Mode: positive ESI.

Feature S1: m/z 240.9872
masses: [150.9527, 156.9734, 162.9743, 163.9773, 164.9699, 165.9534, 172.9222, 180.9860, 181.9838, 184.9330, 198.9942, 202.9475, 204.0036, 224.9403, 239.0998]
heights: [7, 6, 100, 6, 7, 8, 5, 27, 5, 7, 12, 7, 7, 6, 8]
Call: Reads as inorganic or metal-containing ion. Estimated probability 0.80. Observed at 62 s.

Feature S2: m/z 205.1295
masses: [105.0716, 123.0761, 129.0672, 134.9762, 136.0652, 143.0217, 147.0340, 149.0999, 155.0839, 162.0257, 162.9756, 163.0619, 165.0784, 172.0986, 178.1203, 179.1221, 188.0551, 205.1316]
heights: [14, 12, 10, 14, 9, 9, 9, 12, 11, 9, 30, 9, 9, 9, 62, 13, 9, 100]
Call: Tentative composition C10H18N2NaO+. This scan alone may not settle the call. Observed at 180 s.

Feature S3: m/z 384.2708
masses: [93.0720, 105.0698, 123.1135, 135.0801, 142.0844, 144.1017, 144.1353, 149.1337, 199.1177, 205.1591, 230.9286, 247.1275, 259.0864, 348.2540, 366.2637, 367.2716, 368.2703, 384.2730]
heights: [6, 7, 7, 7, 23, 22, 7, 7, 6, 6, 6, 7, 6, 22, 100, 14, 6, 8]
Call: Tentative composition C21H38NO5+. Estimated probability 0.55. Observed at 237 s.
Annotated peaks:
- m/z 384.2730 precursor
- m/z 366.2637 C21H36NO4+
- m/z 348.2540 C21H34NO3+
- m/z 205.1591 C14H21O+
- m/z 149.1337 C11H17+
- m/z 144.1017 C7H14NO2+
- m/z 142.0844 C7H12NO2+
- m/z 135.0801 C9H11O+
- m/z 105.0698 C8H9+

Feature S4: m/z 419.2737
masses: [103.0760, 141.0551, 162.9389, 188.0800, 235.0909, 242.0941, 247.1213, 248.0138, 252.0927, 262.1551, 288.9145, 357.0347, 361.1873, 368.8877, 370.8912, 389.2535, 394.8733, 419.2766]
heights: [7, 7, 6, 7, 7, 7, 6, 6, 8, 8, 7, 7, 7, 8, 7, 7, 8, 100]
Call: Tentative composition C23H40NaO5+. This ion alone may not settle the call. Observed at 394 s.

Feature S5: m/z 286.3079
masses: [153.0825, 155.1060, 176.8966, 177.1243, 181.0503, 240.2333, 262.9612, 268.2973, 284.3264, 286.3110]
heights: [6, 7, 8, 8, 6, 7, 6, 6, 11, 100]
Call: Tentative composition C18H40NO+. This scan alone may not settle the call. Observed at 441 s.

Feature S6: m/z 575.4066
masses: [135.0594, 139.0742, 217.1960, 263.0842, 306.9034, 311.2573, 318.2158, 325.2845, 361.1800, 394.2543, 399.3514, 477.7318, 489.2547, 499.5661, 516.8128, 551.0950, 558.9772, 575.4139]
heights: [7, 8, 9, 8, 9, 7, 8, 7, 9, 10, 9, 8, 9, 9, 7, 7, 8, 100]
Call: Tentative composition C36H56NaO4+. This ion alone may not settle the call. Observed at 445 s.

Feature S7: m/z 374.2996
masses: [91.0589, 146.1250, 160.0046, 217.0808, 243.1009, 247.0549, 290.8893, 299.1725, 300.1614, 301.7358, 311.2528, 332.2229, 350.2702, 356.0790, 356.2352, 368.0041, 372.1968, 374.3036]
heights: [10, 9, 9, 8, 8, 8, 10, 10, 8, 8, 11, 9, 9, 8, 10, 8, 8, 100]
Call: Tentative composition C22H41NNaO2+. This ion alone may not settle the call. Observed at 453 s.

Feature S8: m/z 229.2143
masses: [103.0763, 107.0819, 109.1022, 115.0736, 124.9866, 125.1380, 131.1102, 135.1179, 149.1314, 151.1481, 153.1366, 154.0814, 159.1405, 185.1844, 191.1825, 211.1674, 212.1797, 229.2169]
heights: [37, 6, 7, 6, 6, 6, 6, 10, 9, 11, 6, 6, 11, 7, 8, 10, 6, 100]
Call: Ion formula C14H29O2+; adduct and structure open. This scan alone may not settle the call. Observed at 463 s.

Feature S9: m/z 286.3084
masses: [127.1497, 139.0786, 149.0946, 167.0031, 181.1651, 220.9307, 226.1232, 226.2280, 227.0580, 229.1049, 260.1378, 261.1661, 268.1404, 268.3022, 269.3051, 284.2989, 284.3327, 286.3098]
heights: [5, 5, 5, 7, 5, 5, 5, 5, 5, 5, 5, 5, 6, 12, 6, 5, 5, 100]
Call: Tentative composition C18H40NO+. This scan alone may not settle the call. Observed at 504 s.

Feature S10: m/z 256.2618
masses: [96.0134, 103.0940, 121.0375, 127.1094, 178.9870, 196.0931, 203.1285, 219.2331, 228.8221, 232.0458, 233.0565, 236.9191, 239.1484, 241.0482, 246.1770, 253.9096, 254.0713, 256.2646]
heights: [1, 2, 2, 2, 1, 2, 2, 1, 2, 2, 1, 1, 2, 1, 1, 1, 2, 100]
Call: Tentative composition C16H34NO+. This scan alone may not settle the call. Observed at 554 s.

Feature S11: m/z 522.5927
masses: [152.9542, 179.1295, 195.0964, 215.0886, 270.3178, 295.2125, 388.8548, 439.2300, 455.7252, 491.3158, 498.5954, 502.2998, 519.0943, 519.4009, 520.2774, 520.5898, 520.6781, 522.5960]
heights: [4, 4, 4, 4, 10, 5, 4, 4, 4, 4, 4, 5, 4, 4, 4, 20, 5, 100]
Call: Tentative composition C36H76N+. This scan alone may not settle the call. Observed at 567 s.

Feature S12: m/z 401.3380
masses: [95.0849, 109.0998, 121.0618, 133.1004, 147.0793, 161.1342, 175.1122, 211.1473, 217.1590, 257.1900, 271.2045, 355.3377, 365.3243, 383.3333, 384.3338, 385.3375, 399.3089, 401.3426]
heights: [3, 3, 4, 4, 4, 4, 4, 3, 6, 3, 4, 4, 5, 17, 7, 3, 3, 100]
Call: Tentative composition C27H45O2+. Estimated probability 0.84. Observed at 579 s.
Ranked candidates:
- alfacalcidol, C=C1C(=CC=C2CCCC3(C)C2CCC3C(C)CCCC(C)C)CC(O)CC1O as [M+H]+ 0.20
- 7-Dehydrocholesterol 5,6-oxide, CC(C)CCCC(C)C1CCC2C3=CC4OC45CC(O)CCC5(C)C3CCC21C as [M+H]+ 0.04
- cholestan-6-oxo-3,5-diol (LMST01010126), CC(C)CCCC(C)C1CCC2C3CC(=O)C4(O)CC(O)CCC4(C)C3CCC12C as [M+H-H2O]+ 0.04
- other 0.72
Annotated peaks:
- m/z 401.3426 precursor
- m/z 383.3333 C27H43O+
- m/z 365.3243 C27H41+
- m/z 355.3377 C26H43+
- m/z 271.2045 C19H27O+
- m/z 257.1900 C18H25O+
- m/z 217.1590 C15H21O+
- m/z 211.1473 C16H19+
- m/z 175.1122 C12H15O+
- m/z 161.1342 C12H17+
- m/z 147.0793 C10H11O+
- m/z 133.1004 C10H13+
- m/z 109.0998 C8H13+
- m/z 95.0849 C7H11+

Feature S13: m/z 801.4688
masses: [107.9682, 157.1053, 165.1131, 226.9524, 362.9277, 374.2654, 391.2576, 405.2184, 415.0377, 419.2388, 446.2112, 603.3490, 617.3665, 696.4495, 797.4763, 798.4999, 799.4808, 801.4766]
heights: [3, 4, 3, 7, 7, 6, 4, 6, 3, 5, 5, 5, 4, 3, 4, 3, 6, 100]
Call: Tentative composition C43H70NaO12+. This scan alone may not settle the call. Observed at 626 s.

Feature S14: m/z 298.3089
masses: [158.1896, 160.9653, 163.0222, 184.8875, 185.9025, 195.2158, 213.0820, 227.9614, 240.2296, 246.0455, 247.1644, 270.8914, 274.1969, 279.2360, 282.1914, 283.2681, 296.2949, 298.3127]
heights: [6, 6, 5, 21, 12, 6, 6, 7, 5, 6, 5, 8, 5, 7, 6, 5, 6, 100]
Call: Tentative composition C19H40NO+. This scan alone may not settle the call. Observed at 632 s.

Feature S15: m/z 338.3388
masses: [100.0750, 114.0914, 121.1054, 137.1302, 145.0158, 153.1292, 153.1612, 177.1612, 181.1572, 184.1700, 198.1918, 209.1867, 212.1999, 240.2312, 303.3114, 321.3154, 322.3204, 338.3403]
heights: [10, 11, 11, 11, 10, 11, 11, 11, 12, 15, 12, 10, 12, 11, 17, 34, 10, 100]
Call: A weak lead: FA 22:1 amide, C22H43NO, [M+H]+. Observed at 635 s.

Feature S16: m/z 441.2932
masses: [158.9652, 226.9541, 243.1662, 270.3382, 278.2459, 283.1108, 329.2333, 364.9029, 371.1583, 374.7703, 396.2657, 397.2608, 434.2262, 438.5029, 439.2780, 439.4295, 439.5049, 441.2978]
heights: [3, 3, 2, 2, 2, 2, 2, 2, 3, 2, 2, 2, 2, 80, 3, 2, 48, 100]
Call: Tentative composition C26H42NaO4+. Some main peaks are unassigned, so the spectrum may be mixed. Observed at 645 s.

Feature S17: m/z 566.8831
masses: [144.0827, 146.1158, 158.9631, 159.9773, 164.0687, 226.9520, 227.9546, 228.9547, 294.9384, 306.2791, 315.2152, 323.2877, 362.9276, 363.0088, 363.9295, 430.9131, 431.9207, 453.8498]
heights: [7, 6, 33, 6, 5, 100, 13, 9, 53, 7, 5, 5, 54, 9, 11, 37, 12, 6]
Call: Reads as inorganic or metal-containing ion. Estimated probability 0.80. Observed at 654 s.

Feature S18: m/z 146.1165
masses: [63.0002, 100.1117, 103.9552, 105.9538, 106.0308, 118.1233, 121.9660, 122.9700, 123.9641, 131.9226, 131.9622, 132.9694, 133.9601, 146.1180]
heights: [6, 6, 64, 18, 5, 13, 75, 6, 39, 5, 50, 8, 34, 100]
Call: Reads as inorganic or metal-containing ion. Estimated probability 0.80. Observed at 665 s.

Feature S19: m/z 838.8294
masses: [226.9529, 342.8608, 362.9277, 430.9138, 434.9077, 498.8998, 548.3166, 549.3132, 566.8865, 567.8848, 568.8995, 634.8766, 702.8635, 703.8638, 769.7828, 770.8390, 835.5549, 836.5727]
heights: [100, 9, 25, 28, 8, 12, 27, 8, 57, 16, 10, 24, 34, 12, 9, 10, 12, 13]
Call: Likely salt cluster ion: C12H8O20F6Na11+. This scan alone may not settle the call. Estimated probability 0.63. Observed at 687 s.

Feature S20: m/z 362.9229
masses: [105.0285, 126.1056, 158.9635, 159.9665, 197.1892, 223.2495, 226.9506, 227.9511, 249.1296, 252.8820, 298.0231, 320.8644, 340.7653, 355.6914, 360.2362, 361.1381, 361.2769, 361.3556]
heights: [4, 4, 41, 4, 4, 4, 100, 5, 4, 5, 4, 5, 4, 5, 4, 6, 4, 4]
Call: Reads as inorganic or metal-containing ion. Estimated probability 0.80. Observed at 692 s.

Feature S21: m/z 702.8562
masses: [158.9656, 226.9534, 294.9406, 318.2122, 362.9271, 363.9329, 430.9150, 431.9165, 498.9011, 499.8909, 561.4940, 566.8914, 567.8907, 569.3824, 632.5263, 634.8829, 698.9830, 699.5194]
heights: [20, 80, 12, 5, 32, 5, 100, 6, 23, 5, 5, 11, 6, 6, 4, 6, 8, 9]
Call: Likely salt cluster ion: C10H6O16F6Na9+. Estimated probability 0.91. Observed at 695 s.

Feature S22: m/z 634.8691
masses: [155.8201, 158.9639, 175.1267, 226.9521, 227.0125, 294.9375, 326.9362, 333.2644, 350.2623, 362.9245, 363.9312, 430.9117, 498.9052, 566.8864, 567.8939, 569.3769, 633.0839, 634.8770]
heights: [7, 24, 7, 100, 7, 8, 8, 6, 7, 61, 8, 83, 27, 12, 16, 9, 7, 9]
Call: Reads as inorganic or metal-containing ion. Estimated probability 0.80. Observed at 704 s.

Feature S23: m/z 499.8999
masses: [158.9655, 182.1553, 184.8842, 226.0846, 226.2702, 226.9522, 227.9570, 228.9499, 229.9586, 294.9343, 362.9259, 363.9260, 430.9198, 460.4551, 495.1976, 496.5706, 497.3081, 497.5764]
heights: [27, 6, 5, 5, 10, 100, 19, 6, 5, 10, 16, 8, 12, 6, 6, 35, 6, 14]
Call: Reads as inorganic or metal-containing ion. Estimated probability 0.80. Observed at 714 s.

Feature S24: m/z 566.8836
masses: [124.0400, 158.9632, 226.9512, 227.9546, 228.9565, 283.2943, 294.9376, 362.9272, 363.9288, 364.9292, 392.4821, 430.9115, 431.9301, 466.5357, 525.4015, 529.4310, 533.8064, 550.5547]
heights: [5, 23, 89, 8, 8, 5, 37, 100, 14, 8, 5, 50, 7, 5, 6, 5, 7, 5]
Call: Reads as inorganic or metal-containing ion. Estimated probability 0.80. Observed at 717 s.

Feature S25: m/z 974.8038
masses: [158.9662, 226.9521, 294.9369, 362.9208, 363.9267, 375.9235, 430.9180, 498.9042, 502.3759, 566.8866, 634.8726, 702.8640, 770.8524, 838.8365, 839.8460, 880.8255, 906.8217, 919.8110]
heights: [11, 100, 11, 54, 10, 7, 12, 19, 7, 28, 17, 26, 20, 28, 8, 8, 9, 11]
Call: Likely salt cluster ion: C14H14O28Na15+. This scan alone may not settle the call. Estimated probability 0.64. Observed at 721 s.

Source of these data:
Source: Cyanobacteria
Instrument: maXis
Preparation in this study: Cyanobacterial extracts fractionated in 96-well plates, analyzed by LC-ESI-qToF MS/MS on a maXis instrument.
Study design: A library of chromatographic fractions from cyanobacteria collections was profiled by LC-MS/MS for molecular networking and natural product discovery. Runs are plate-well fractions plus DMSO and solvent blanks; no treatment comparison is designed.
Method: LC-ESI-qToF MS/MS, maXis
Title: Cyanobacteria
Accession: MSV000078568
